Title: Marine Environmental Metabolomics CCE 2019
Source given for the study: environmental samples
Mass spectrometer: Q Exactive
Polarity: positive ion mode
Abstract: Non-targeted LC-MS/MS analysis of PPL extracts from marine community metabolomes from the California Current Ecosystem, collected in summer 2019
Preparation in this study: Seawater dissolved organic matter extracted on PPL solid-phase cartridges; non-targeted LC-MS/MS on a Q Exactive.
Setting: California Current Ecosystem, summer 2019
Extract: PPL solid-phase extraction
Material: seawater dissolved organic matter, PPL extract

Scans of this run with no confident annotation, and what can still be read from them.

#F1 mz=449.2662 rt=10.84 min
Strong, 50-100%	449.2669 [precursor], 155.0105 [C3H8O5P+], 313.2739 [C19H37O3+ (loss of C3H5O4P)], 136.9999 [C3H6O4P+]
Medium, 10-50%	98.9846 [H4O4P+], 95.0859 [C7H11+], 109.1015 [C8H13+], 363.0255, 81.0704 [C6H9+], 91.0581, 145.1012, 93.0549 [C3H9O3+], 119.0860 [C9H11+], 159.1171 [C12H15+], 83.0861 [C6H11+], 85.1018 [C6H13+]
Weak, 0-10%	149.0961 [C10H13O+], 193.0261 [C6H10O5P+], 121.1017 [C9H13+], 93.0705 [C7H9+], 133.1012, 414.2953, 161.0964 [C11H13O+], 97.1018 [C7H13+], 109.0656 [C7H9O+], 227.0403, 163.1122 [C11H15O+], 147.1177 [C11H15+]
Identity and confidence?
Tentative composition C22H42O7P+. This ion alone may not settle the call.

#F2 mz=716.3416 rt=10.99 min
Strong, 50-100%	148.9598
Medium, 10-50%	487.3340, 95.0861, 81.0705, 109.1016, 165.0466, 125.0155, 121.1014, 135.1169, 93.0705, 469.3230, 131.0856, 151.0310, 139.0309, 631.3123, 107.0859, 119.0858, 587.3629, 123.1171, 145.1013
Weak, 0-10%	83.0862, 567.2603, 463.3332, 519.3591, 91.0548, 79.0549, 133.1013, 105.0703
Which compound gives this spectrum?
Fragments with one fitting formula: 135.1169 C10H15+, 131.0856 C10H11+, 123.1171 C9H15+, 121.1014 C9H13+, 119.0858 C9H11+, 109.1016 C8H13+, 107.0859 C8H11+, 105.0703 C8H9+, 95.0861 C7H11+, 93.0705 C7H9+, 91.0548 C7H7+, 83.0862 C6H11+, 81.0705 C6H9+, 79.0549 C6H7+.

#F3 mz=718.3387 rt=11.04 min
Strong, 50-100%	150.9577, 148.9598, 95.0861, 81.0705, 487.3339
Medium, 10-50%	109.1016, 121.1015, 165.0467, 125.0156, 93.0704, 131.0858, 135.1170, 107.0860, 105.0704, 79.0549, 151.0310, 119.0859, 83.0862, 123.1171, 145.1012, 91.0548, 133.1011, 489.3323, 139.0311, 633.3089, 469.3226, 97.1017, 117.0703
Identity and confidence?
Fragments with one fitting formula: 135.1170 C10H15+, 131.0858 C10H11+, 123.1171 C9H15+, 121.1015 C9H13+, 119.0859 C9H11+, 117.0703 C9H9+, 109.1016 C8H13+, 107.0860 C8H11+, 105.0704 C8H9+, 97.1017 C7H13+, 95.0861 C7H11+, 93.0704 C7H9+, 91.0548 C7H7+, 83.0862 C6H11+, 81.0705 C6H9+, 79.0549 C6H7+.

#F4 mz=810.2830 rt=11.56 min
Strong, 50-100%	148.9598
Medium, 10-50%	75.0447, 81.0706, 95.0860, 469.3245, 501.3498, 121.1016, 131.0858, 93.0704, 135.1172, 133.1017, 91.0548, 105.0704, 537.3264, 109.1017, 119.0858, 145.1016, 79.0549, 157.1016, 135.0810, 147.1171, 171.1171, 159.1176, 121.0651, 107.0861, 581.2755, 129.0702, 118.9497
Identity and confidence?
Fragments with one fitting formula: 171.1171 C13H15+, 159.1176 C12H15+, 157.1016 C12H13+, 147.1171 C11H15+, 135.1172 C10H15+, 135.0810 C9H11O+, 131.0858 C10H11+, 129.0702 C10H9+, 121.1016 C9H13+, 121.0651 C8H9O+, 119.0858 C9H11+, 109.1017 C8H13+, 107.0861 C8H11+, 105.0704 C8H9+, 95.0860 C7H11+, 93.0704 C7H9+, 91.0548 C7H7+, 81.0706 C6H9+, 79.0549 C6H7+, 75.0447 C3H7O2+.

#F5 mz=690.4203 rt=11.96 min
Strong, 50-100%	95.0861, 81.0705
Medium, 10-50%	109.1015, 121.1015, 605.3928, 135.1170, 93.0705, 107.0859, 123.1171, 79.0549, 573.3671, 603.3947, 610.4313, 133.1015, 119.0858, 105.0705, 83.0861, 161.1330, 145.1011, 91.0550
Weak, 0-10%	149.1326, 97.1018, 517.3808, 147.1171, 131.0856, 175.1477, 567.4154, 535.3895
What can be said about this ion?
Ranked ion formulas (unconfirmed): C38H60NO10+ 0.59. Under C38H60NO10+: main product ions: 573.3671 C30H53O10+, 161.1330 C12H17+, 149.1326 C11H17+, 147.1171 C11H15+, 135.1170 C10H15+, 131.0856 C10H11+, 123.1171 C9H15+, 121.1015 C9H13+, 119.0858 C9H11+, 109.1015 C8H13+, 107.0859 C8H11+, 105.0705 C8H9+, 97.1018 C7H13+, 95.0861 C7H11+, 93.0705 C7H9+, 91.0550 C7H7+, 83.0861 C6H11+, 81.0705 C6H9+, 79.0549 C6H7+.

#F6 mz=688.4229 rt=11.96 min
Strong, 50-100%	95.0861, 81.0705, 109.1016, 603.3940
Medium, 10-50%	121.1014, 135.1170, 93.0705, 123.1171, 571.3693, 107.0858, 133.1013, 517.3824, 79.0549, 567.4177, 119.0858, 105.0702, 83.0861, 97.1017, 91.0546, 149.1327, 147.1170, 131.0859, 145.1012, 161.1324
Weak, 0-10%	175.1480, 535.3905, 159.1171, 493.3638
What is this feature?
Fragments with one fitting formula: 159.1171 C12H15+, 149.1327 C11H17+, 147.1170 C11H15+, 135.1170 C10H15+, 131.0859 C10H11+, 123.1171 C9H15+, 121.1014 C9H13+, 119.0858 C9H11+, 109.1016 C8H13+, 107.0858 C8H11+, 105.0702 C8H9+, 97.1017 C7H13+, 95.0861 C7H11+, 93.0705 C7H9+, 91.0546 C7H7+, 83.0861 C6H11+, 81.0705 C6H9+, 79.0549 C6H7+.

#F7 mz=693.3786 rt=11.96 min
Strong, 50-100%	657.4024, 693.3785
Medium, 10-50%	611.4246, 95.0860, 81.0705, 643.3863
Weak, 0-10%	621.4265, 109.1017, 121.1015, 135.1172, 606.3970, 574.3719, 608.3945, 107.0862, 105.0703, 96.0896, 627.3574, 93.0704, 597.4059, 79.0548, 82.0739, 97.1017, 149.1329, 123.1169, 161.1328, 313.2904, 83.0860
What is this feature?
Fragments with one fitting formula: 135.1172 C10H15+, 121.1015 C9H13+, 109.1017 C8H13+, 95.0860 C7H11+, 81.0705 C6H9+.

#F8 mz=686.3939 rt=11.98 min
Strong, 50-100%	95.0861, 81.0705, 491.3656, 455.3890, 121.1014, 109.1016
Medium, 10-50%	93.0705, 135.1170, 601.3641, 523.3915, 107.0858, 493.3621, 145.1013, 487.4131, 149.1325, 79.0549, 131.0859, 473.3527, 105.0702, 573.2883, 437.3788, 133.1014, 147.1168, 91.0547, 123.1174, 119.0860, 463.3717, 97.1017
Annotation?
Fragments with one fitting formula: 149.1325 C11H17+, 135.1170 C10H15+, 131.0859 C10H11+, 123.1174 C9H15+, 121.1014 C9H13+, 119.0860 C9H11+, 109.1016 C8H13+, 107.0858 C8H11+, 105.0702 C8H9+, 97.1017 C7H13+, 95.0861 C7H11+, 93.0705 C7H9+, 91.0547 C7H7+, 81.0705 C6H9+, 79.0549 C6H7+.

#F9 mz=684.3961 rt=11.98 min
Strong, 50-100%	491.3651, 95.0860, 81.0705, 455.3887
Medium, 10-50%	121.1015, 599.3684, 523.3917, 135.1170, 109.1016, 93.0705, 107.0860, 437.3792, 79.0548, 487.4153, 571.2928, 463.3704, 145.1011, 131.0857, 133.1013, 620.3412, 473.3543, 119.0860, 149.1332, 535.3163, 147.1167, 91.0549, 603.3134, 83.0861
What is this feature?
Fragments with one fitting formula: 149.1332 C11H17+, 135.1170 C10H15+, 131.0857 C10H11+, 121.1015 C9H13+, 119.0860 C9H11+, 109.1016 C8H13+, 107.0860 C8H11+, 95.0860 C7H11+, 93.0705 C7H9+, 91.0549 C7H7+, 83.0861 C6H11+, 81.0705 C6H9+, 79.0548 C6H7+.

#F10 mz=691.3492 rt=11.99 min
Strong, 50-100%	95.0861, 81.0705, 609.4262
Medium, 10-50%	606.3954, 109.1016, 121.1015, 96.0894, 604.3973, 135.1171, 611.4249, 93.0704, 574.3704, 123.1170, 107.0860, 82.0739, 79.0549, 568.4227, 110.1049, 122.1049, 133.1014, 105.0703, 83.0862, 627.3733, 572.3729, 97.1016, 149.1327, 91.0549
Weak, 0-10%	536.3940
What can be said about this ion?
Fragments with one fitting formula: 149.1327 C11H17+, 135.1171 C10H15+, 123.1170 C9H15+, 121.1015 C9H13+, 109.1016 C8H13+, 107.0860 C8H11+, 105.0703 C8H9+, 97.1016 C7H13+, 95.0861 C7H11+, 93.0704 C7H9+, 91.0549 C7H7+, 83.0862 C6H11+, 81.0705 C6H9+, 79.0549 C6H7+.

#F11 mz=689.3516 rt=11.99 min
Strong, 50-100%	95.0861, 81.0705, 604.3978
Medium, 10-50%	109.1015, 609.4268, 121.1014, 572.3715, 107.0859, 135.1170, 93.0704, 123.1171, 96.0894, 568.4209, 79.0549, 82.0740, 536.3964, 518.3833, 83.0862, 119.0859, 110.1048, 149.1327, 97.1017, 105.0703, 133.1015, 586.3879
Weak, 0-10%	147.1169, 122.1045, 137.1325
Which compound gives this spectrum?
Fragments with one fitting formula: 149.1327 C11H17+, 147.1169 C11H15+, 137.1325 C10H17+, 135.1170 C10H15+, 123.1171 C9H15+, 121.1014 C9H13+, 119.0859 C9H11+, 109.1015 C8H13+, 107.0859 C8H11+, 105.0703 C8H9+, 97.1017 C7H13+, 95.0861 C7H11+, 93.0704 C7H9+, 83.0862 C6H11+, 81.0705 C6H9+, 79.0549 C6H7+.

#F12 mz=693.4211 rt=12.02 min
Strong, 50-100%	657.4028 [C38H57O9+ (loss of 2 H2O)]
Medium, 10-50%	95.0861 [C7H11+]
Weak, 0-10%	81.0697 [C6H9+], 643.3872 [C37H55O9+ (loss of CH6O2)], 606.3945, 109.1015 [C8H13+], 621.4269, 608.3915, 574.3680, 121.1016, 93.0694, 123.1172, 96.0894, 135.1170, 107.0859, 611.4232, 570.4202
What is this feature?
Tentative composition C38H61O11+.

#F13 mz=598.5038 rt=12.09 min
Strong, 50-100%	90.0555 [C3H8NO2+]
Medium, 10-50%	326.2690, 340.2854 [C20H38NO3+]
Weak, 0-10%	344.2791, 109.1014 [C8H13+], 95.0860 [C7H11+], 312.2553 [C18H34NO3+], 121.1015 [C9H13+], 97.1017, 81.0705, 149.1329, 135.1172, 266.2481, 83.0862, 107.0862, 123.1172, 219.2099, 358.2967, 97.0651
What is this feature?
Likely formula C35H67NO6 ([M+H]+, ion C35H68NO6+). Likely class: Carboxylic acids and derivatives.

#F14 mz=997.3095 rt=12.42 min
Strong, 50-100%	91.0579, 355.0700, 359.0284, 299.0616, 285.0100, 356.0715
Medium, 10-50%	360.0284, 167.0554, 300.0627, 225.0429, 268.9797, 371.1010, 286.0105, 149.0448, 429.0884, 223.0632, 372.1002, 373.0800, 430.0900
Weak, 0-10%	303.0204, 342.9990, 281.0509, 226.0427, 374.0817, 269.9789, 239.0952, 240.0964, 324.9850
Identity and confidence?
Likely siloxane background ion.

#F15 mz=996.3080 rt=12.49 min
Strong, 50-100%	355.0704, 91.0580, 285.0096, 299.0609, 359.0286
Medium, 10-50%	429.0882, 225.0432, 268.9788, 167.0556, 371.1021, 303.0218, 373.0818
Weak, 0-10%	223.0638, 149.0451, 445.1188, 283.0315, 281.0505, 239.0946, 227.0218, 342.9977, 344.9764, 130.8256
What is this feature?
Likely siloxane background ion.

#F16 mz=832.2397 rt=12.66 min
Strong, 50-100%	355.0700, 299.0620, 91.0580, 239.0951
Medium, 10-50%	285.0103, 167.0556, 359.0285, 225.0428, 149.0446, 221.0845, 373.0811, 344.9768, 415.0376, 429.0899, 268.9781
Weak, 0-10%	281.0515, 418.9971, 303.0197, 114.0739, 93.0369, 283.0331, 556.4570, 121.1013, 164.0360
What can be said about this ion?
Likely siloxane background ion.

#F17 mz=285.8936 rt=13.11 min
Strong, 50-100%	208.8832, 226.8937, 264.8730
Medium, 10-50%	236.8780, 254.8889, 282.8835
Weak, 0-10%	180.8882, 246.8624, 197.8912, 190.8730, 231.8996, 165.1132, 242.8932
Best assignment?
Likely inorganic or metal-containing ion.
